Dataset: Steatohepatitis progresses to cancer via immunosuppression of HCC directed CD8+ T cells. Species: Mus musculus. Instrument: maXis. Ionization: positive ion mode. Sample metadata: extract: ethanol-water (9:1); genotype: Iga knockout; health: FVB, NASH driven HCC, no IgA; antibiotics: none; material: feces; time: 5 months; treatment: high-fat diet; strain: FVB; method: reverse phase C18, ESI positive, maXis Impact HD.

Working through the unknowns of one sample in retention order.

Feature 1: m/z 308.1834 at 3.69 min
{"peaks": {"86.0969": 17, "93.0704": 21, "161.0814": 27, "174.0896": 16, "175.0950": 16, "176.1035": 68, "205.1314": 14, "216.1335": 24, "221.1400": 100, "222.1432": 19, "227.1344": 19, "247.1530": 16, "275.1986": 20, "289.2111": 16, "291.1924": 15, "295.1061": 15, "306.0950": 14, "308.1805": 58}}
Ranked ion formulas (unconfirmed): C17H26NO4+ (57% of fragment height). Fragments with one fitting formula: 93.0704 C7H9+, 86.0969 C5H12N+. Commonly read as 86.0969 (leucine or isoleucine immonium), though other structures fit.

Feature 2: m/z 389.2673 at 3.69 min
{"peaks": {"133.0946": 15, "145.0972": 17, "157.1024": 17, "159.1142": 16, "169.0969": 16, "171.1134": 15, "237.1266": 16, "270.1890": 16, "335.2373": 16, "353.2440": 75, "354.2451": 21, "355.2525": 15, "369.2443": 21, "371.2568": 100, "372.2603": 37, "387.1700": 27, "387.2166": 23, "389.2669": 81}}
Precursor loses H2O to 371.2568, 2 H2O to 353.2440, 3 H2O to 335.2373.

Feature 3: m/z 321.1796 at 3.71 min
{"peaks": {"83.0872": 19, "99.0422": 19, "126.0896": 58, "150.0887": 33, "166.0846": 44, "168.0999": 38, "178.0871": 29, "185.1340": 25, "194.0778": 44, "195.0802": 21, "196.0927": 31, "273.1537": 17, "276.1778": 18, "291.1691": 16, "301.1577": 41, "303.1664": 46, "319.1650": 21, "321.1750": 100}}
Ranked ion formulas (unconfirmed): C17H25N2O4+ (57% of fragment height). The first would be C17H24N2O4 as [M+H]+. Precursor loses CH2O to 291.1691.

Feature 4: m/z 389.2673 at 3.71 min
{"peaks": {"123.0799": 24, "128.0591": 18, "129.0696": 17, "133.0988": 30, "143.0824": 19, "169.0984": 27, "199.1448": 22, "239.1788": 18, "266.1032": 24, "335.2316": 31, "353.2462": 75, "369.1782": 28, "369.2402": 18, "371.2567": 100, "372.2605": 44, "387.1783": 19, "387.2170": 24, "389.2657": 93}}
The ion is C24H37O4+.

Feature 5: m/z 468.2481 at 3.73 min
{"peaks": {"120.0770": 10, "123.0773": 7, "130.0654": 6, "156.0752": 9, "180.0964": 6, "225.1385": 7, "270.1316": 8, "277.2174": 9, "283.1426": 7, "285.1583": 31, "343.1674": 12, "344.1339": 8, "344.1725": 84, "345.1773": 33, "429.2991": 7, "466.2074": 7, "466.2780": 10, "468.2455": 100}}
Ranked ion formulas (unconfirmed): C26H34N3O5+ (84% of fragment height). Fragments with one fitting formula: 130.0654 C9H8N+.

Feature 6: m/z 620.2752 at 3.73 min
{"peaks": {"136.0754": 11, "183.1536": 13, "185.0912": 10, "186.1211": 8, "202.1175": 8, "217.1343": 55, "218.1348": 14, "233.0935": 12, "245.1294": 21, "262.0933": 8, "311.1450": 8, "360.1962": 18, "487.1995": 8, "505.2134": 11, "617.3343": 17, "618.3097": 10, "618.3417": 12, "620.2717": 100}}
Likely formula C29H41N5O8S ([M+H]+, ion C29H42N5O8S+). Likely class: Polypeptides. A better scan would help confirm this.
Candidates for C29H41N5O8S [M+H]+, with the chance of each: CSCCC(NC(=O)C(N)CCC(=O)O)C(=O)N1CCCC1C(=O)NC(Cc1ccccc1)C(=O)N1CCCC1C(=O)O (in silico): 0.21; other: 0.79

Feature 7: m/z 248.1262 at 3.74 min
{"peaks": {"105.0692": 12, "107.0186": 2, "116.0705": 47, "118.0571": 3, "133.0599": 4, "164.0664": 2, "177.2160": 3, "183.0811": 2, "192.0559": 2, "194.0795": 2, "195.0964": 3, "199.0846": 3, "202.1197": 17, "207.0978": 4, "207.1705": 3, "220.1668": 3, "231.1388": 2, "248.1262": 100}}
[M+H]+ of C14H17NO3; probably 1-(3-phenylpropanoyl)pyrrolidine-2-carboxylic acid, O=C(O)C1CCCN1C(=O)CCc1ccccc1 or a near isomer. Likely class: Carboxylic acids and derivatives.
Candidates for C14H17NO3 [M+H]+, with the chance of each: 1-(3-phenylpropanoyl)pyrrolidine-2-carboxylic acid, O=C(O)C1CCCN1C(=O)CCc1ccccc1: 0.43; other: 0.57

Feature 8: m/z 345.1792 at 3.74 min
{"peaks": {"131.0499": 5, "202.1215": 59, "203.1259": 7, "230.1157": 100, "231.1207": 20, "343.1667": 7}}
Likely formula C19H24N2O4 ([M+H]+, ion C19H25N2O4+).
Candidates for C19H24N2O4 [M+H]+, with the chance of each: CC(C)C(NC(=O)C=Cc1ccccc1)C(=O)N1CCCC1C(=O)O: 0.16; O=C(O)C1CCCN1C(=O)C1CCCN1C(=O)CCc1ccccc1 (in silico): 0.07; other: 0.77

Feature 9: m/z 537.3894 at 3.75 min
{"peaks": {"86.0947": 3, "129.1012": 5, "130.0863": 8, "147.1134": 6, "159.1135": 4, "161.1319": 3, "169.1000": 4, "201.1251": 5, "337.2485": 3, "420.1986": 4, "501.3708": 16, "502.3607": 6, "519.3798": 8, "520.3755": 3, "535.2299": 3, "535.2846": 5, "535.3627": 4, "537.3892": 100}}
Best ion formula, uncertain: C30H53N2O6+. Likely class: Steroids and steroid derivatives.
Candidates for C30H52N2O6 [M+H]+, with the chance of each: CC(CCC(=O)NCCCCC(N)C(=O)O)C1CCC2C3C(O)C(O)C4CC(O)CCC4(C)C3CCC12C (in silico): 0.11; Lys-bMCA, CC(CCC(=O)NC(CCCCN)C(=O)O)C1CCC2C3C(O)C(O)C4CC(O)CCC4(C)C3CCC12C (in silico): 0.04; other: 0.85

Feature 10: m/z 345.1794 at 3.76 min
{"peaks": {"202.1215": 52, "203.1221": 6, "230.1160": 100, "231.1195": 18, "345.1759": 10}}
Likely formula C19H24N2O4 ([M+H]+, ion C19H25N2O4+).
Candidates for C19H24N2O4 [M+H]+, with the chance of each: CC(C)C(NC(=O)C=Cc1ccccc1)C(=O)N1CCCC1C(=O)O: 0.16; O=C(O)C1CCCN1C(=O)C1CCCN1C(=O)CCc1ccccc1 (in silico): 0.07; other: 0.77

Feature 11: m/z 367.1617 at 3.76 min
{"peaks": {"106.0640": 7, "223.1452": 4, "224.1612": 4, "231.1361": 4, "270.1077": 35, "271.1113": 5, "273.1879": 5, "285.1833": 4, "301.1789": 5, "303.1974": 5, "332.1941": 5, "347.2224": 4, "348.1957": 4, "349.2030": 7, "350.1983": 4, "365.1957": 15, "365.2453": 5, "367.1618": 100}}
Best ion formula, uncertain: C19H24N2NaO4+. A better scan would help confirm this.

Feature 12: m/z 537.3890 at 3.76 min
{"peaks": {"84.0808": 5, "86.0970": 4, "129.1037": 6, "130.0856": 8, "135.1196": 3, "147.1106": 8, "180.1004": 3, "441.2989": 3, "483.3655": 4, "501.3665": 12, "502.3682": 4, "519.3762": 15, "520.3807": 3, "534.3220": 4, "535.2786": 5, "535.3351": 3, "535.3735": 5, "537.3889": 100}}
The ion is C30H53N2O6+.

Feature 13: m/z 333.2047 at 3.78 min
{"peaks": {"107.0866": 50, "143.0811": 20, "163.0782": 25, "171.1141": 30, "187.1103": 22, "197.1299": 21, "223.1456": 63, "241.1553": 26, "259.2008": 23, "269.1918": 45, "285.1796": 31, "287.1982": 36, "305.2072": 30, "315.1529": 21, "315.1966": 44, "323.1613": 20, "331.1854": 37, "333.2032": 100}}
Likely formula C20H28O4 ([M+H]+, ion C20H29O4+).

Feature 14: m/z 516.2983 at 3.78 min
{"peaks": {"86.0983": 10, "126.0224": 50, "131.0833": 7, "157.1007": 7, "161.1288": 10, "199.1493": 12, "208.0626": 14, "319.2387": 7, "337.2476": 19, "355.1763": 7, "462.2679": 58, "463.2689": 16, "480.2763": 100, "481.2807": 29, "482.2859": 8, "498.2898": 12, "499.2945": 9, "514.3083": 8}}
[M+H]+ of C26H45NO7S; best candidate, uncertain: taurohyocholic acid, CC(CCC(=O)NCCS(=O)(=O)O)C1CCC2C3C(O)C(O)C4CC(O)CCC4(C)C3CCC12C. Likely class: Steroids and steroid derivatives.
Candidates for C26H45NO7S [M+H]+, with the chance of each: taurohyocholic acid, CC(CCC(=O)NCCS(=O)(=O)O)C1CCC2C3C(O)C(O)C4CC(O)CCC4(C)C3CCC12C: 0.55; CC(CCC(=O)NCCS(=O)(=O)O)C1CCC2C3CC(O)C4CC(O)CCC4(C)C3CC(O)C12C: 0.07; CC(CCC(=O)NCCS(=O)(=O)O)C1CCC2C3(O)CCC4CC(O)CCC4(C)C3CC(O)C12C: 0.05; other: 0.33

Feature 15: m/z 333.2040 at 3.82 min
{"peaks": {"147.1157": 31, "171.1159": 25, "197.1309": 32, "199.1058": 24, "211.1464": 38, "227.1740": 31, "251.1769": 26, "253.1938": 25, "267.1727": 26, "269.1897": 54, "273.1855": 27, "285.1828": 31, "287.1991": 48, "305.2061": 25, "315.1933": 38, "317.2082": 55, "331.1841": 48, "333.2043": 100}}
The ion is C20H29O4+.

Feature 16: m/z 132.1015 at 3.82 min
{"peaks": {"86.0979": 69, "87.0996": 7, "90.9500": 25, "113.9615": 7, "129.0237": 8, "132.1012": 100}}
The ion is C6H14NO2+. A better scan would help confirm this.

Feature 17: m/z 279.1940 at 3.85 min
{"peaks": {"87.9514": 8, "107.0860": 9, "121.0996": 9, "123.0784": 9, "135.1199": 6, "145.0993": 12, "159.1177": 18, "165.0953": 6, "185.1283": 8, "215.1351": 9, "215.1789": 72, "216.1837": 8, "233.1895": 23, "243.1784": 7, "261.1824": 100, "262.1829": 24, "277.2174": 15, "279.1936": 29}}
Likely formula C17H26O3 ([M+H]+, ion C17H27O3+).
Candidates for C17H26O3 [M+H]+, with the chance of each: CC1OC(=O)C=C2C(O)CC3C(C)(C)CCCC3(C)C21: 0.14; other: 0.86

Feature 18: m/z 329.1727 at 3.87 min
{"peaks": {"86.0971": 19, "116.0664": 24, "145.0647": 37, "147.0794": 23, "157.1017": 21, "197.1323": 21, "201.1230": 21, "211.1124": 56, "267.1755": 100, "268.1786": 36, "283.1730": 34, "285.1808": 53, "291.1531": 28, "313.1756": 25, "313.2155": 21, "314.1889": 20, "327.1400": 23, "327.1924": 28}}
Precursor loses C5H8O4 to 197.1323. Fragments with one fitting formula: 86.0971 C5H12N+. Commonly read as 86.0971 (leucine or isoleucine immonium), though other structures fit.

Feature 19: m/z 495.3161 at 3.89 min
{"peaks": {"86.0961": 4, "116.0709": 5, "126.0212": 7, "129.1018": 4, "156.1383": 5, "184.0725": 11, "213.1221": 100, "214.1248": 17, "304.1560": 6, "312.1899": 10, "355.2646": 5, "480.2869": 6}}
Best ion formula, uncertain: C25H43N4O6+.

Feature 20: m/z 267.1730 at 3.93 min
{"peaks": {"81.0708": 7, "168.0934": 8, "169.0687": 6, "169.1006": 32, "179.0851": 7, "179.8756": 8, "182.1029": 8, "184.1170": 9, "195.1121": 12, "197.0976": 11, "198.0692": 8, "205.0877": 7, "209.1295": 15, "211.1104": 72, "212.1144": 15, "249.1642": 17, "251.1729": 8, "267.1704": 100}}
Best ion formula, uncertain: C19H23O+.
Candidates, with the chance of each: Methyltrienolone, CC1(O)CCC2C3CCC4=CC(=O)CCC4=C3C=CC21C as [M+H-H2O]+: 0.26; CC1CC=C2C3=C(CCC21)C1(C)CCC(=O)C=C1C=C3 as [M+H]+: 0.07; C=CC(O)=C(C=CC)c1cccc(C=CC)c1C=CC as [M+H]+: 0.04; other: 0.63

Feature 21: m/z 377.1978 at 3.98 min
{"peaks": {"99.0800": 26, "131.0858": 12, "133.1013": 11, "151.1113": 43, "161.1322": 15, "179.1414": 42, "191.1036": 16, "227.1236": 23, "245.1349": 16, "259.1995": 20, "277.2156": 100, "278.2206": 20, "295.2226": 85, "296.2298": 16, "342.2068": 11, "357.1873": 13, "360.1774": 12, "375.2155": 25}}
Fragments with one fitting formula: 161.1322 C12H17+, 133.1013 C10H13+, 131.0858 C10H11+.

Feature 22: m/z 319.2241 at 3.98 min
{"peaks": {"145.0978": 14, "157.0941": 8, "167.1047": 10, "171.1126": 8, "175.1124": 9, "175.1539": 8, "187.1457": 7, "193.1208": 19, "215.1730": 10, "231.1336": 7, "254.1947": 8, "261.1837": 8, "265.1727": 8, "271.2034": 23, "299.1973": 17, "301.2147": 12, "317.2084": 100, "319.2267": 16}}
Best ion formula, uncertain: C20H31O3+.

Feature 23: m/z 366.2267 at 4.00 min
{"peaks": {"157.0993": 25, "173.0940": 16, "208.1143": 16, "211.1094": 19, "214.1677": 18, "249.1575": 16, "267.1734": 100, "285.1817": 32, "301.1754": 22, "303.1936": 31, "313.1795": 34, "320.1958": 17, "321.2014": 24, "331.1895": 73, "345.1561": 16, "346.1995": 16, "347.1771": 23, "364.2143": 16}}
Best ion formula, uncertain: C20H32NO5+.

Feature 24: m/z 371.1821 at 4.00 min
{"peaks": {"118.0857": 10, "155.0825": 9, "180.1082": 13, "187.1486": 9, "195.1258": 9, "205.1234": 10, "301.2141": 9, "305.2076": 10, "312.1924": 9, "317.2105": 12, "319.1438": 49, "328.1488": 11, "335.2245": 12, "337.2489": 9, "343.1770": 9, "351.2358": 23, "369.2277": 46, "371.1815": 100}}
Best ion formula, uncertain: C20H28NaO5+. A better scan would help confirm this. Much of the strong signal is not assigned to this ion.

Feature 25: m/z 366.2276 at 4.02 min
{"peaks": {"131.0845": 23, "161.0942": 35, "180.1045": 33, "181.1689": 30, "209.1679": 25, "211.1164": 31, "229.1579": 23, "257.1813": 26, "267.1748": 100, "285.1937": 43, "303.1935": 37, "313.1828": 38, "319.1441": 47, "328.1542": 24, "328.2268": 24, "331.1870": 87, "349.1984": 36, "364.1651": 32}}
Best ion formula, uncertain: C20H32NO5+.
